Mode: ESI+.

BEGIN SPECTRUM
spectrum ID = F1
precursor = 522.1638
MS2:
177.0554:999 (C10H9O3+)
145.0272:467
441.2029:281
265.1532:144
442.2007:97
248.1274:82
89.0408:70
414.8622:66
240.1127:65
436.7389:63
188.0732:61
397.1792:57
312.1489:53
420.0941:53 (C19H18NO10+)
475.6747:53
514.6099:51
245.0849:49
441.0871:49 (C22H17O10+)
483.4306:49
172.9505:47
340.0779:47
497.1260:46
END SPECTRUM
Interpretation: Tentative composition C24H28NO12+. This scan alone may not settle the call. Confidence 0.61. Retention time: 3.0 min.

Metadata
Source: Homo sapiens
Acquired on: impact
Clinical group: healthy
Extract: ethanol-water (9:1)
Material: feces
Time: day 18
Method: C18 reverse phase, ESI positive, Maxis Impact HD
Study: Malawi Legume Study
Keywords: Stool, metabolomics
Accession: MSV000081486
